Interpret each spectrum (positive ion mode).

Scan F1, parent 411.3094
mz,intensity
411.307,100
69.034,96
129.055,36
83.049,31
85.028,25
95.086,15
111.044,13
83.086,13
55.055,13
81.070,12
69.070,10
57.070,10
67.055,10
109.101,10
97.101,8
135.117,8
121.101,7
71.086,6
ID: Candidate ion formulas, none certain: C24H43O5+, score 0.90. If right, neutral C24H42O5, [M+H]+. Assuming C24H43O5+: main product ions: 135.117 C10H15+, 129.055 C6H9O3+, 121.101 C9H13+, 111.044 C6H7O2+, 109.101 C8H13+, 97.101 C7H13+, 95.086 C7H11+, 85.028 C4H5O2+, 83.086 C6H11+, 83.049 C5H7O+, 81.070 C6H9+, 71.086 C5H11+, 69.070 C5H9+, 69.034 C4H5O+, 67.055 C5H7+, 57.070 C4H9+, 55.055 C4H7+. RT 487 s.

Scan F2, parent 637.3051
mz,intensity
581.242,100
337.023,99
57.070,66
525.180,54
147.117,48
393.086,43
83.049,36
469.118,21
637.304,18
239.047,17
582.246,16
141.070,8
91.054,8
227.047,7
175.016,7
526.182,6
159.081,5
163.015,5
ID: Ion formula probably C33H51O8P2+. (p = 0.66). RT 488 s.
Structure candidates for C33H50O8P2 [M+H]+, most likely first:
  CC(C)(C)c1ccc(OP2(=O)OCC3(CO2)COP(=O)(Oc2ccc(C(C)(C)C)cc2C(C)(C)C)OC3)c(C(C)(C)C)c1 (0.49)
  none of these (0.51)
Annotated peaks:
  637.304 C33H51O8P2+ precursor
  581.242 C29H43O8P2+ loss of C4H8
  525.180 C25H35O8P2+ loss of C8H16
  469.118 C21H27O8P2+ loss of C12H24
  393.086 C15H23O8P2+
  337.023 C11H15O8P2+
  239.047 C11H12O4P+
  227.047 C10H12O4P+
  175.016 C6H8O4P+
  163.015 C5H8O4P+
  159.081 C11H11O+
  147.117 C11H15+
  141.070 C11H9+
  91.054 C7H7+
  83.049 C5H7O+
  57.070 C4H9+

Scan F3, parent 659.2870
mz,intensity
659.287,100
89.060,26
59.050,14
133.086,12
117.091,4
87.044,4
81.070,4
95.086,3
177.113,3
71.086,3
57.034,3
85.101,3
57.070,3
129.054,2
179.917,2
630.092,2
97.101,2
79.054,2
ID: Tentatively CC(C)(C)c1ccc(OP2(=O)OCC3(CO2)COP(=O)(Oc2ccc(C(C)(C)C)cc2C(C)(C)C)OC3)c(C(C)(C)C)c1 (C33H50O8P2, [M+Na]+). Another ion of the same compound would help confirm this. (p = 0.60). RT 488 s.
Annotated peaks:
  659.287 C33H50NaO8P2+ precursor
  129.054 C6H9O3+
  117.091 C6H13O2+
  97.101 C7H13+
  95.086 C7H11+
  87.044 C4H7O2+
  85.101 C6H13+
  81.070 C6H9+
  79.054 C6H7+
  71.086 C5H11+
  59.050 C3H7O+
  57.070 C4H9+
  57.034 C3H5O+

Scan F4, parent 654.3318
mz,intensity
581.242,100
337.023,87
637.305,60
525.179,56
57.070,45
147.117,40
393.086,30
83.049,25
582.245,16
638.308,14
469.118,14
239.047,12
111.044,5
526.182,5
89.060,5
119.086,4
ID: Tentatively CC(C)(C)c1ccc(OP2(=O)OCC3(CO2)COP(=O)(Oc2ccc(C(C)(C)C)cc2C(C)(C)C)OC3)c(C(C)(C)C)c1 (C33H50O8P2, [M+NH4]+). (p = 0.63). RT 488 s.
Structure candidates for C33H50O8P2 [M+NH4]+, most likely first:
  CC(C)(C)c1ccc(OP2(=O)OCC3(CO2)COP(=O)(Oc2ccc(C(C)(C)C)cc2C(C)(C)C)OC3)c(C(C)(C)C)c1 (0.63)
  none of these (0.37)
Annotated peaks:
  637.305 C33H51O8P2+ loss of NH3
  581.242 C29H43O8P2+ loss of C4H11N
  525.179 C25H35O8P2+ loss of C8H19N
  469.118 C21H27O8P2+ loss of C12H27N
  393.086 C15H23O8P2+
  337.023 C11H15O8P2+
  239.047 C11H12O4P+
  147.117 C11H15+
  119.086 C9H11+
  111.044 C6H7O2+
  83.049 C5H7O+
  57.070 C4H9+

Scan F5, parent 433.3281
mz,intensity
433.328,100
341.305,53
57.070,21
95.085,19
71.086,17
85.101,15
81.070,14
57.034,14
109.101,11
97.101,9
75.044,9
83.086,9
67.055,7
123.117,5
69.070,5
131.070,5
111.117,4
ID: By mass alone: 131.070 C6H11O3+, 123.117 C9H15+, 111.117 C8H15+, 109.101 C8H13+, 97.101 C7H13+, 95.085 C7H11+, 85.101 C6H13+, 83.086 C6H11+, 81.070 C6H9+, 75.044 C3H7O2+, 71.086 C5H11+, 69.070 C5H9+, 67.055 C5H7+, 57.070 C4H9+, 57.034 C3H5O+. Candidate ion formulas, none certain: C22H45N2O6+, score 0.15; C25H46NaO4+, score 0.09. RT 489 s.

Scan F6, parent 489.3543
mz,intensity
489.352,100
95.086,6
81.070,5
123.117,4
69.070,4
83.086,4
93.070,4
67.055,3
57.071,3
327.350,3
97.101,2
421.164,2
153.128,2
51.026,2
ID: Ion formula probably C28H50NaO5+. Another ion of the same compound would help confirm this. (p = 0.66). RT 490 s.
Annotated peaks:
  489.352 C28H50NaO5+ precursor
  153.128 C10H17O+
  123.117 C9H15+
  97.101 C7H13+
  95.086 C7H11+
  93.070 C7H9+
  83.086 C6H11+
  81.070 C6H9+
  69.070 C5H9+
  67.055 C5H7+
  57.071 C4H9+

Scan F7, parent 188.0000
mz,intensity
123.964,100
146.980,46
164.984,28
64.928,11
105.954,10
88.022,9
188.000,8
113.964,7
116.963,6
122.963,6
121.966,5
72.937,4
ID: Reads as inorganic or metal-containing ion. (p = 0.80). RT 490 s.

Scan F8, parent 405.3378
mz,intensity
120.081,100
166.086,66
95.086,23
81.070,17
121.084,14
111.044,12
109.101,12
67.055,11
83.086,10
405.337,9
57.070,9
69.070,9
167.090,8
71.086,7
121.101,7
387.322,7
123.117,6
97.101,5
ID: By mass alone: 123.117 C9H15+, 121.101 C9H13+, 120.081 C8H10N+, 111.044 C6H7O2+, 109.101 C8H13+, 97.101 C7H13+, 95.086 C7H11+, 83.086 C6H11+, 81.070 C6H9+, 71.086 C5H11+, 69.070 C5H9+, 67.055 C5H7+, 57.070 C4H9+. Commonly read as 120.081 (phenylalanine immonium), though other structures fit. RT 490 s.

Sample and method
Source: Mus musculus
Acquired on: Q Exactive
Health: healthy
Treatment: control (no sleep deprivation)
Strain: C57BL/6N
Material: serum
Method: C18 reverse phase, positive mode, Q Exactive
Extract: methanol-water (4:1)
Title: ONR Primary - plasma
Keywords: sleep, GNPS, plasma, metabolomics
